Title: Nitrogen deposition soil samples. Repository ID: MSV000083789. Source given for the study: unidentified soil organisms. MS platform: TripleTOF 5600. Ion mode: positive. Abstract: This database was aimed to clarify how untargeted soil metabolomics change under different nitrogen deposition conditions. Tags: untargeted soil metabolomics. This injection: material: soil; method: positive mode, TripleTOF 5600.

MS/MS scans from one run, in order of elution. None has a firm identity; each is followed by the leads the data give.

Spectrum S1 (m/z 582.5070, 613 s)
    91.0588 12
    93.0672 12
    95.0914 10
    245.2228 13
    280.2616 14 C18H34NO+
    280.2774 10
    292.2616 56 C19H34NO+
    310.2646 11
    348.2856 12
    546.4930 55 C35H64NO3+
    564.4526 24
    564.5023 100 C35H66NO4+
    564.5239 46
    564.5479 25
Result: Tentative composition C35H68NO5+. Confidence 0.61.

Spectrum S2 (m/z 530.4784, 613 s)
    81.0707 14 C6H9+
    122.0962 73 C8H12N+
    135.1162 18 C10H15+
    225.1815 13
    264.2652 14
    300.2877 15 C18H38NO2+
    429.3295 55
    494.4587 53 C31H60NO3+
    495.4184 31
    495.4649 22
    512.4661 100 C31H62NO4+
    512.4902 16
    513.3912 24
    513.4504 16 C31H61O5+
Result: Tentative composition C31H64NO5+. Confidence 0.84.

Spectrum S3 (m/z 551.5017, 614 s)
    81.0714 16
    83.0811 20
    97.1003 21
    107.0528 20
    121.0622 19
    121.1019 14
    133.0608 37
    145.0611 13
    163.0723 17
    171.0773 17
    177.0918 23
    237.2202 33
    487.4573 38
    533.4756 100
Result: Tentative composition C35H67O4+. A better scan would help confirm this.

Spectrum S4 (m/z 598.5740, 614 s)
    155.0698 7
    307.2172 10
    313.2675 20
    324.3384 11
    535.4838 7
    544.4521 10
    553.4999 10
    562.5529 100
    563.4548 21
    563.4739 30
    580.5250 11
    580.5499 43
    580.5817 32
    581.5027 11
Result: Losses from the precursor: 2 H2O to 562.5529.

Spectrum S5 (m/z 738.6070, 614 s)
    86.0991 21
    245.1811 47
    330.1743 36
    358.2738 28
    367.3820 11 C22H47N4+
    449.4086 21
    477.4090 38 C29H53N2O3+
    597.4520 14
    608.4811 14 C33H62N5O5+
    608.5264 34
    679.6210 15
    693.5737 31
    721.5614 99
    721.6026 100
Result: Tentative composition C41H80N5O6+. A better scan would help confirm this. Confidence 0.73.
Structure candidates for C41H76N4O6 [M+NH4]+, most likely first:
5% CC(C)CCCCCCCCCCCC1CC(=O)NC(CC(C)C)C(=O)NC(CC(C)C)C(=O)NC(CC(C)C)C(=O)NC(CC(C)C)C(=O)O1 (in silico)
5% CCCCCCCCCCCCCCC1CC(=O)NC(CC(C)C)C(=O)NC(CC(C)C)C(=O)NC(CC(C)C)C(=O)NC(CC(C)C)C(=O)O1 (in silico)
90% none of these

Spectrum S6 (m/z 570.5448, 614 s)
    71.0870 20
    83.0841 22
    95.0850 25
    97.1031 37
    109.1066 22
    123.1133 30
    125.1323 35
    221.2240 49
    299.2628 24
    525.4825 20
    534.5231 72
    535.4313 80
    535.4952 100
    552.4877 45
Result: Tentative composition C35H72NO4+.

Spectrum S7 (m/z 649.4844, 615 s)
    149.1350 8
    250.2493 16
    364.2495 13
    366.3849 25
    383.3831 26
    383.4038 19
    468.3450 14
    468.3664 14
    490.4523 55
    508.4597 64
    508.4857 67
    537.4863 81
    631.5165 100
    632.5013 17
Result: Composition C40H66NaO5+; not identified further. This ion alone may not settle the call.

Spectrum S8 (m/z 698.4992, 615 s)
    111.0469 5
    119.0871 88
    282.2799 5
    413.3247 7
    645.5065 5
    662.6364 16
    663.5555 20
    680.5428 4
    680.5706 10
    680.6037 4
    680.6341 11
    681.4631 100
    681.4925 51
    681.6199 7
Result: Candidate ion formulas, none certain: C42H68NO7+ (54% of fragment height).

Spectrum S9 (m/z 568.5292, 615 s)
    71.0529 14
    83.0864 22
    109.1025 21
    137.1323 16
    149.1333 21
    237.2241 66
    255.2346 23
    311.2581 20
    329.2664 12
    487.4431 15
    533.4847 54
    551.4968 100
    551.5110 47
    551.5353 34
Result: Tentative composition C35H70NO4+. A better scan would help confirm this.

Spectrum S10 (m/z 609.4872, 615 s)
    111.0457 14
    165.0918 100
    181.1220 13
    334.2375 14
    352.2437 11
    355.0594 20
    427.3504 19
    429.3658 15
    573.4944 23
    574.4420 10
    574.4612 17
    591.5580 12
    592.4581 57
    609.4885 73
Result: Tentative composition C40H65O4+. A better scan would help confirm this.

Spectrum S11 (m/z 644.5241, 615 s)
    165.0911 64 C10H13O2+
    181.1241 10 C11H17O2+
    205.1251 5
    231.1378 6 C15H19O2+
    385.2407 7
    427.3813 6 C26H51O4+
    429.3812 11
    591.4631 9
    608.4869 6
    609.3447 5
    609.4862 100 C40H65O4+
    609.5200 10
    626.5547 8
    644.5242 29 C40H70NO5+ precursor
Result: Ion C40H70NO5+, likely [M+NH4]+ of C40H66O5; structure open. Likely class: Prenol lipids. Confidence 0.83.

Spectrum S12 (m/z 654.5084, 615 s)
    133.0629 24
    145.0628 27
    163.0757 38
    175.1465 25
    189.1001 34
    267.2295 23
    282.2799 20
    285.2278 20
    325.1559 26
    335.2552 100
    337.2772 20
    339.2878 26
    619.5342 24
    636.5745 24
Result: Tentative composition C41H68NO5+.

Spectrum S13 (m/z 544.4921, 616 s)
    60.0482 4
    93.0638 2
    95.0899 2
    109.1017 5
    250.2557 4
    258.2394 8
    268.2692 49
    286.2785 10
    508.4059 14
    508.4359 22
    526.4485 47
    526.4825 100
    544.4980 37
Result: Tentatively the lipid Cer 32:0;O4 (C32H65NO5, [M+H]+).

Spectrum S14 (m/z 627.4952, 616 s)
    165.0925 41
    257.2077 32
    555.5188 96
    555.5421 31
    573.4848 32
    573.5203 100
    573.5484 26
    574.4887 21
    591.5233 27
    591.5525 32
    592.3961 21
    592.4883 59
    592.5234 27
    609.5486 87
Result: Tentative composition C40H67O5+. This ion alone may not settle the call. Some main peaks are unassigned, so the spectrum may be mixed.

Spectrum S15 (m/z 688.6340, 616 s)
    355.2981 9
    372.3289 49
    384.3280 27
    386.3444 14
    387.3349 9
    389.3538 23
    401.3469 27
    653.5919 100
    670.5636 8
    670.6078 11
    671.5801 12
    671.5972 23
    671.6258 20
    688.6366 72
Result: Candidate ion formulas, none certain: C43H82N3O3+ (67% of fragment height).

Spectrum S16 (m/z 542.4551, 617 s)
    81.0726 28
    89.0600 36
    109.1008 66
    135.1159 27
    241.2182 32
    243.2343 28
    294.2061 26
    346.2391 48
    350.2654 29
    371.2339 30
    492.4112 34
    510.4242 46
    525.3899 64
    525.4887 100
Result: Low-mass fragments fit 89.0600 C4H9O2+.

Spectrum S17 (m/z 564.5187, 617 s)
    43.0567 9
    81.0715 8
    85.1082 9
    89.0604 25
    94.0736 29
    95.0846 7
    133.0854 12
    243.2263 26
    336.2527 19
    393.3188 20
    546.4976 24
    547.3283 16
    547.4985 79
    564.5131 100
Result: Low-mass fragments fit 89.0604 C4H9O2+, 81.0715 C6H9+.

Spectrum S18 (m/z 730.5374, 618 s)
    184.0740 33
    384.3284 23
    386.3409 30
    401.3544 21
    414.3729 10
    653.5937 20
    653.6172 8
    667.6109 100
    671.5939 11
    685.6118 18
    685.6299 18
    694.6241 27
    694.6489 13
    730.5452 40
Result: Tentative composition C40H77NO8P+.

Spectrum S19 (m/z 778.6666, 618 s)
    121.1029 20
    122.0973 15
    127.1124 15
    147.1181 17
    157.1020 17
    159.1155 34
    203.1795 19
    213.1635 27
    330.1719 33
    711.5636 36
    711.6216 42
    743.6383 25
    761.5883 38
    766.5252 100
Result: Low-mass fragments fit 157.1020 C12H13+, 122.0973 C8H12N+, 121.1029 C9H13+.

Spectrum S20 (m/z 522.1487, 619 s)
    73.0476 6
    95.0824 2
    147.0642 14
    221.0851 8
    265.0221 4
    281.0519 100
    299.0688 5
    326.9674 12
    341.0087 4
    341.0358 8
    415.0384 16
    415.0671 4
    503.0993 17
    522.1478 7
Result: Reads as siloxane background ion. Confidence 0.95.

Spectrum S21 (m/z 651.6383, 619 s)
    100.1127 10 C6H14N+
    257.1399 9
    339.2910 20 C21H39O3+
    352.3626 8
    369.3751 14 C24H49O2+
    381.3920 23
    423.3510 2
    583.4136 5
    616.5063 8
    616.5210 13
    633.6096 69
    633.6344 100 C41H81N2O2+
    634.5922 11
Result: Ion C41H83N2O3+, likely [M+H]+ of C41H82N2O3; structure open. Likely class: Fatty Acyls. A better scan would help confirm this. Confidence 0.85.

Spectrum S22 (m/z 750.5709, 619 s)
    252.2654 3
    264.2711 7 C18H34N+
    265.2511 3
    282.2787 14 C18H36NO+
    300.2946 3
    522.4867 3
    534.4745 7 C30H64NO6+
    535.4905 3
    552.4969 16 C34H66NO4+
    570.5057 57 C34H68NO5+
    571.5104 3
    588.4734 5
    588.5156 100 C34H70NO6+
    750.5644 34
Result: Tentatively the lipid HexCer 34:0;O5 (C40H79NO11, [M+H]+). Confidence 0.80.

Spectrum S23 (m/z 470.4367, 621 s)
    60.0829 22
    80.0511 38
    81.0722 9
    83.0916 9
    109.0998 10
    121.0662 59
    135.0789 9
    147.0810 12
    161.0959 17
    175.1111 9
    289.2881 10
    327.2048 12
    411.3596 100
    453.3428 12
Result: Candidate ion formulas, none certain: C32H56NO+ (60% of fragment height). The first would be C32H55NO as [M+H]+. If C32H56NO+: main product ions: 411.3596 C29H47O+, 289.2881 C21H37+, 175.1111 C12H15O+, 161.0959 C11H13O+, 147.0810 C10H11O+, 121.0662 C8H9O+, 109.0998 C8H13+, 80.0511 C5H6N+.

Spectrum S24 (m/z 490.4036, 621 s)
    80.0508 100 C5H6N+
    83.0872 2
    109.1007 3
    121.0648 25 C8H9O+
    125.1393 3
    135.0801 3
    147.0797 2
    161.0955 6 C11H13O+
    411.3615 34 C29H47O+
Result: Tentative composition C34H52NO+. Confidence 0.77.

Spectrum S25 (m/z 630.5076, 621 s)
    80.0525 10
    135.1176 11 C10H15+
    149.1378 12
    261.2279 12
    335.2581 100 C21H35O3+
    577.5045 14
    594.5331 9
    595.4641 28
    595.5013 9
    595.5495 15
    613.4536 13
    613.4955 25
    613.5189 13
    630.5118 16 C39H68NO5+ precursor
Result: Tentative composition C39H68NO5+.

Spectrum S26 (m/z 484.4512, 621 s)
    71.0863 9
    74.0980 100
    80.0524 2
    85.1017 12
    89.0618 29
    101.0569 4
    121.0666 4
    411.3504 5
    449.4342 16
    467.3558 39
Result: Low-mass fragments fit 85.1017 C6H13+, 74.0980 C4H12N+, 71.0863 C5H11+.

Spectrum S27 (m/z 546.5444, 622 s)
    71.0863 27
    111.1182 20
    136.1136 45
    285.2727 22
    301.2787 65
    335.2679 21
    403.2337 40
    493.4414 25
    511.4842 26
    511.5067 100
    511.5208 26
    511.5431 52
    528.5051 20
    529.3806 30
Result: Losses from the precursor: H2O + NH3 to 511.5067. Low-mass fragments fit 136.1136 C9H14N+, 111.1182 C8H15+, 71.0863 C5H11+.

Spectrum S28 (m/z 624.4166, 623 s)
    214.2551 2
    327.0766 7 C18H16O4P+
    383.1416 10 C22H24O4P+
    439.1974 13
    439.2154 9
    495.2618 100
    551.3288 70 C34H48O4P+
    552.3330 4
    588.5725 3
    606.5529 15
    606.6003 3
    607.3870 100 C38H56O4P+
Result: Tentative composition C38H59NO4P+. Confidence 0.64.
Structure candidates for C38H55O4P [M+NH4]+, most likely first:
15% CC(C)(C)c1ccc(OP(=O)(Oc2ccc(C(C)(C)C)cc2C(C)(C)C)Oc2ccc(C(C)(C)C)cc2C(C)(C)C)cc1 (in silico)
85% none of these

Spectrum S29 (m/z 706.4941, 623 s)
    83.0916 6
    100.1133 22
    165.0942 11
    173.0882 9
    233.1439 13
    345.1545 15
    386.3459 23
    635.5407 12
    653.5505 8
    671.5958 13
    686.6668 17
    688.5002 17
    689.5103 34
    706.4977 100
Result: Low-mass fragments fit 100.1133 C6H14N+.
